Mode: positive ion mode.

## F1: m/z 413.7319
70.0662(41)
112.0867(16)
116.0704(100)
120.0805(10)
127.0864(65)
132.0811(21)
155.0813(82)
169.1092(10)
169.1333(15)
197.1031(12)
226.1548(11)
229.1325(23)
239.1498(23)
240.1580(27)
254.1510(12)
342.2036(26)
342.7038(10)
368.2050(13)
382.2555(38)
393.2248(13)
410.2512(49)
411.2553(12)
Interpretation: Small ions: 132.0811 C9H10N+, 120.0805 C8H10N+, 116.0704 C5H10NO2+. RT = 219 s

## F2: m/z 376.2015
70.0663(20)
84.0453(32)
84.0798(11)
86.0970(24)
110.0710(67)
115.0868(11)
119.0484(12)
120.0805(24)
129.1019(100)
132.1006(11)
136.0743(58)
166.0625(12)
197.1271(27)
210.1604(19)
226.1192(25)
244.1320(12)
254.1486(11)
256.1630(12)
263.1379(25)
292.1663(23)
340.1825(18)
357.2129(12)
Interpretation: Small ions: 120.0805 C8H10N+, 115.0868 C5H11N2O+, 86.0970 C5H12N+, 84.0798 C5H10N+, 84.0453 C4H6NO+. RT = 221 s

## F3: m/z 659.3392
171.1128(4) [C8H15N2O2+]
217.1330(21) [C13H17N2O+]
245.1133(100)
246.1166(12)
268.1652(10) [C13H22N3O3+]
392.1811(7) [C19H26N3O6+]
489.2339(20) [C24H33N4O7+]
490.2377(6)
Interpretation: [M+H]+ of C32H46N6O9; probably CC(NC(=O)C(N)C(C)C)C(=O)N1CCCC1C(=O)NC(Cc1ccccc1)C(=O)N1CCCC1C(=O)NC(CCC(=O)O)C(=O)O or a near isomer. Class: Carboxylic acids and derivatives. (p = 0.80). RT = 222 s.
Chance of each structure for C32H46N6O9 [M+H]+: CC(NC(=O)C(N)C(C)C)C(=O)N1CCCC1C(=O)NC(Cc1ccccc1)C(=O)N1CCCC1C(=O)NC(CCC(=O)O)C(=O)O (0.80); something else (0.20)

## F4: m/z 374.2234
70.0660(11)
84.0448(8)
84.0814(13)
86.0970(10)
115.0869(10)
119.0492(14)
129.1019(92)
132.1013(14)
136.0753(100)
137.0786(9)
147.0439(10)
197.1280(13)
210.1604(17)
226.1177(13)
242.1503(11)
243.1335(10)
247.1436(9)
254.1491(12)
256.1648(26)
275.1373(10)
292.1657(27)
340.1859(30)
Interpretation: Small ions: 115.0869 C5H11N2O+, 86.0970 C5H12N+, 84.0814 C5H10N+, 84.0448 C4H6NO+, 70.0660 C4H8N+. RT = 223 s

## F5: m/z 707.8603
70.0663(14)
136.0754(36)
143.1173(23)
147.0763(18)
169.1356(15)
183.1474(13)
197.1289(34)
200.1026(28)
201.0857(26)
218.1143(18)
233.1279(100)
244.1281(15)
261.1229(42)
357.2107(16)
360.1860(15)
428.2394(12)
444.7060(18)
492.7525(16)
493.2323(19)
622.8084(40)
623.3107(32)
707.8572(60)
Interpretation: No confident match or formula. RT = 223 s

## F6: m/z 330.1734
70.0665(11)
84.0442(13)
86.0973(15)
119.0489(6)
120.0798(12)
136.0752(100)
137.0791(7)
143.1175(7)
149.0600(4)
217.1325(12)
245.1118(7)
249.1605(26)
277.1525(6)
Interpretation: Small ions: 86.0973 C5H12N+, 84.0442 C4H6NO+. RT = 224 s

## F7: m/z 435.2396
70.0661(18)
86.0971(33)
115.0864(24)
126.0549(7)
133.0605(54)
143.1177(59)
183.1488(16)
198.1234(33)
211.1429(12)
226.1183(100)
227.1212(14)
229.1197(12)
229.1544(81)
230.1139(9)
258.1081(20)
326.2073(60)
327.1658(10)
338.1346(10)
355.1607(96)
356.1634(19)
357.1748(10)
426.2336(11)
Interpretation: Small ions: 115.0864 C5H11N2O+, 86.0971 C5H12N+, 70.0661 C4H8N+. RT = 225 s

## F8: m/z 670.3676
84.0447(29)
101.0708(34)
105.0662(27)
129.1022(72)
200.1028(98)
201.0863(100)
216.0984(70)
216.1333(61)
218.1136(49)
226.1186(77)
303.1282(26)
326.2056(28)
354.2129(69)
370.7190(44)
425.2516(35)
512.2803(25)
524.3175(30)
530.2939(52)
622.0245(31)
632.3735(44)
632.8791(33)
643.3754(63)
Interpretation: Tentative composition C28H57NNaO15+. Another ion of the same compound would help confirm this. RT = 229 s

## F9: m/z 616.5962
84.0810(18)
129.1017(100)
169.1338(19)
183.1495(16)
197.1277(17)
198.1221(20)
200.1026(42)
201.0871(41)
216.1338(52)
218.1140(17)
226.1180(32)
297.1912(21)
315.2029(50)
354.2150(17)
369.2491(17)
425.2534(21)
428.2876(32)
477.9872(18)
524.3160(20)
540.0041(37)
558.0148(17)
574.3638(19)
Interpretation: Small ions: 84.0810 C5H10N+. RT = 230 s

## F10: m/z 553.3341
200.1394(27) [C9H18N3O2+]
228.1339(8) [C10H18N3O3+]
229.1543(69) [C11H21N2O3+]
230.1579(9)
326.2070(100) [C16H28N3O4+]
327.2103(20)
Interpretation: [M+H]+ of C26H44N6O7; a weak lead is CCC(C)C(NC(=O)C(N)CC(N)=O)C(=O)N1CCCC1C(=O)N1CCCC1C(=O)NC(CC(C)C)C(=O)O or something close to it. Class: Polypeptides. (p = 0.53). RT = 232 s.
Chance of each structure for C26H44N6O7 [M+H]+: CCC(C)C(NC(=O)C(N)CC(N)=O)C(=O)N1CCCC1C(=O)N1CCCC1C(=O)NC(CC(C)C)C(=O)O (0.30); CCC(C)C(NC(=O)C1CCCN1C(=O)C1CCCN1C(=O)C(NC(=O)C(N)CC(N)=O)C(C)CC)C(=O)O (in silico) (0.10); something else (0.60)

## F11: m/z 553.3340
200.1389(25) [C9H18N3O2+]
228.1341(7) [C10H18N3O3+]
229.1542(65) [C11H21N2O3+]
230.1571(9)
326.2069(100) [C16H28N3O4+]
327.2104(20)
Interpretation: [M+H]+ of C26H44N6O7; a weak lead is CCC(C)C(NC(=O)C(N)CC(N)=O)C(=O)N1CCCC1C(=O)N1CCCC1C(=O)NC(CC(C)C)C(=O)O or something close to it. Class: Polypeptides. (p = 0.53). RT = 234 s.
Chance of each structure for C26H44N6O7 [M+H]+: CCC(C)C(NC(=O)C(N)CC(N)=O)C(=O)N1CCCC1C(=O)N1CCCC1C(=O)NC(CC(C)C)C(=O)O (0.30); CCC(C)C(NC(=O)C1CCCN1C(=O)C1CCCN1C(=O)C(NC(=O)C(N)CC(N)=O)C(C)CC)C(=O)O (in silico) (0.10); something else (0.60)

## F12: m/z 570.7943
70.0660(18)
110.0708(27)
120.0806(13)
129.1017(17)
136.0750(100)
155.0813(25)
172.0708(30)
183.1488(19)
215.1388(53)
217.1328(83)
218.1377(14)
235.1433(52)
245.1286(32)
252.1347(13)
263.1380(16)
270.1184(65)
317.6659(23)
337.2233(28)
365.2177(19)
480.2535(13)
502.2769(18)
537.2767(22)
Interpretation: Small ions: 172.0708 C6H10N3O3+, 120.0806 C8H10N+, 110.0708 C5H8N3+, 70.0660 C4H8N+. RT = 239 s

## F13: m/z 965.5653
183.1488(3) [C10H19N2O+]
211.1437(7) [C11H19N2O2+]
215.1389(3) [C10H19N2O3+]
308.1965(6) [C16H26N3O3+]
409.2437(3)
421.2806(4)
522.3283(4)
537.3028(3)
541.2976(2)
638.3493(5)
650.3863(8)
651.3896(3)
733.4226(5)
734.4229(2)
751.4337(26)
752.4365(11)
753.4401(3)
755.4278(4)
852.4815(11)
853.4832(5)
947.5558(3) [C45H75N10O12+ (loss of H2O)]
965.5656(100) [C45H77N10O13+ (precursor)]
Interpretation: Likely formula C45H76N10O13 ([M+H]+, ion C45H77N10O13+). Class: Polypeptides. (p = 0.85). RT = 239 s.
Chance of each structure for C45H76N10O13 [M+H]+: CCC(C)C(N)C(=O)N1CCCC1C(=O)N1CCCC1C(=O)NC(CC(C)C)C(=O)NC(C(=O)NC(CCC(N)=O)C(=O)NC(C(=O)N1CCCC1C(=O)NC(C(=O)O)C(C)C)C(C)O)C(C)O (0.51); something else (0.49)

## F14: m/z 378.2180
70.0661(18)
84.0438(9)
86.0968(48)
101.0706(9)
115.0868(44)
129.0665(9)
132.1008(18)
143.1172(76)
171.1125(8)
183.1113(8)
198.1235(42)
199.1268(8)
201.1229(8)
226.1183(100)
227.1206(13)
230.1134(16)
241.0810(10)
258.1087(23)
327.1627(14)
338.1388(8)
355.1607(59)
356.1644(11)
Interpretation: Small ions: 115.0868 C5H11N2O+, 101.0706 C4H9N2O+, 86.0968 C5H12N+, 84.0438 C4H6NO+, 70.0661 C4H8N+. RT = 242 s

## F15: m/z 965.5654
183.1487(4) [C10H19N2O+]
211.1436(6) [C11H19N2O2+]
215.1383(3) [C10H19N2O3+]
308.1965(5) [C16H26N3O3+]
409.2445(3)
421.2806(3)
522.3279(4)
537.3018(3)
541.2964(2)
638.3496(5)
650.3866(8)
651.3890(3)
733.4228(5)
734.4245(2)
751.4336(26)
752.4371(11)
753.4407(3)
755.4296(3)
852.4815(11)
853.4844(5)
947.5543(3) [C45H75N10O12+ (loss of H2O)]
965.5654(100) [C45H77N10O13+ (precursor)]
Interpretation: Likely formula C45H76N10O13 ([M+H]+, ion C45H77N10O13+). Class: Polypeptides. A better scan would help confirm this. (p = 0.82). RT = 242 s.
Chance of each structure for C45H76N10O13 [M+H]+: CCC(C)C(N)C(=O)N1CCCC1C(=O)N1CCCC1C(=O)NC(CC(C)C)C(=O)NC(C(=O)NC(CCC(N)=O)C(=O)NC(C(=O)N1CCCC1C(=O)NC(C(=O)O)C(C)C)C(C)O)C(C)O (0.42); something else (0.58)

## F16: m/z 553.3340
155.1178(6) [C8H15N2O+]
183.1126(4) [C9H15N2O2+]
200.1391(34) [C9H18N3O2+]
201.1423(4)
228.1338(9) [C10H18N3O3+]
229.1542(71) [C11H21N2O3+]
230.1575(11)
326.2065(100) [C16H28N3O4+]
327.2107(19)
Interpretation: [M+H]+ of C26H44N6O7; a weak lead is CCC(C)C(NC(=O)C(N)CC(N)=O)C(=O)N1CCCC1C(=O)N1CCCC1C(=O)NC(CC(C)C)C(=O)O or something close to it. Class: Polypeptides. (p = 0.53). RT = 244 s.
Chance of each structure for C26H44N6O7 [M+H]+: CCC(C)C(NC(=O)C(N)CC(N)=O)C(=O)N1CCCC1C(=O)N1CCCC1C(=O)NC(CC(C)C)C(=O)O (0.30); CCC(C)C(NC(=O)C1CCCN1C(=O)C1CCCN1C(=O)C(NC(=O)C(N)CC(N)=O)C(C)CC)C(=O)O (in silico) (0.10); something else (0.60)

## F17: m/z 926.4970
169.1332(7) [C9H17N2O+]
197.1277(14) [C10H17N2O2+]
245.1152(7) [C11H13N6O+]
342.1803(5)
355.1613(5)
373.1714(7)
441.2490(7)
455.2643(10)
486.2691(7)
554.3331(17)
555.3337(7)
571.3588(4)
583.3229(19)
584.3257(7)
654.3971(6)
682.3907(63)
683.3928(28)
684.3964(6)
730.3756(6)
827.4283(17) [C40H59N8O11+ (loss of C5H9NO)]
828.4334(8)
926.4962(100) [C45H68N9O12+ (precursor)]
Interpretation: [M+H]+ of C45H67N9O12; a weak lead is CCC(C)C(NC(=O)C(Cc1ccccc1)NC(=O)C1CCCN1C(=O)C1CCCN1C(=O)C(N)C(C)C)C(=O)NC(CCC(N)=O)C(=O)N1CCCC1C(=O)NC(CCC(=O)O)C(=O)O or something close to it. (p = 0.50). RT = 249 s

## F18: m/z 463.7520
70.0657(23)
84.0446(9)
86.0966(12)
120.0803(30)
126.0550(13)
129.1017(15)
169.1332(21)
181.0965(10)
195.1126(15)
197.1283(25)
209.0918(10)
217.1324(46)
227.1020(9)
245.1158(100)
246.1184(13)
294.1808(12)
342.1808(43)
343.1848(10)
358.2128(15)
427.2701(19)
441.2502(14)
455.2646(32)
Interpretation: Small ions: 120.0803 C8H10N+, 86.0966 C5H12N+, 84.0446 C4H6NO+, 70.0657 C4H8N+. RT = 249 s

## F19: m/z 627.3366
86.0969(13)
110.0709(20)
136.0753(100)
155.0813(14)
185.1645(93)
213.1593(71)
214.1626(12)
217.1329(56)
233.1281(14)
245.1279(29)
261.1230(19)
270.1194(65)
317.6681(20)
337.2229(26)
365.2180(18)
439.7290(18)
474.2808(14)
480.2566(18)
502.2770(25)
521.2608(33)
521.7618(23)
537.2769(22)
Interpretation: Small ions: 86.0969 C5H12N+. RT = 251 s

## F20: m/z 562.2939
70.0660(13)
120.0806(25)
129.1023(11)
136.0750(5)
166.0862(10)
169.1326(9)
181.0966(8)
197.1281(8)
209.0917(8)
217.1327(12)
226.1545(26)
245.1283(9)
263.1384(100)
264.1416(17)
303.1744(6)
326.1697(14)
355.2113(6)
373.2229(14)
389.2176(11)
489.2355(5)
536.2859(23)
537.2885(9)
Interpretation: Small ions: 120.0806 C8H10N+, 70.0660 C4H8N+. RT = 251 s

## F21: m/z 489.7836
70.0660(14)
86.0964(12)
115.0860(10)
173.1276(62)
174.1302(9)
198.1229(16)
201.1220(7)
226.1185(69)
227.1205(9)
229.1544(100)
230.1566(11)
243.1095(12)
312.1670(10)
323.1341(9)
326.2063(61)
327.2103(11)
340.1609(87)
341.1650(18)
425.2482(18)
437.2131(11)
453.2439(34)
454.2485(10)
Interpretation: Small ions: 115.0860 C5H11N2O+, 86.0964 C5H12N+, 70.0660 C4H8N+. RT = 254 s

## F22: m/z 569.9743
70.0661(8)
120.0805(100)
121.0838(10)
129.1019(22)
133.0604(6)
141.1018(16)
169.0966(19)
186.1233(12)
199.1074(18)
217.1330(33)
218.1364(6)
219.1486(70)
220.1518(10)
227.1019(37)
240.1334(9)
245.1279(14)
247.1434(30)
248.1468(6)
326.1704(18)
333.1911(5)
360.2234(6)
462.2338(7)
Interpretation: Small ions: 120.0805 C8H10N+, 70.0661 C4H8N+. RT = 256 s

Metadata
Source given for the study: food metagenome
Acquired on: maXis
Sample: extract: ethanol-water; material: food; method: C18 reverse phase, positive ESI, maXis Impact HD
Dataset: GFOP - Food - Plate1-26;28
Tags: Food, Global FoodOmics, GFOP, Beverage
MassIVE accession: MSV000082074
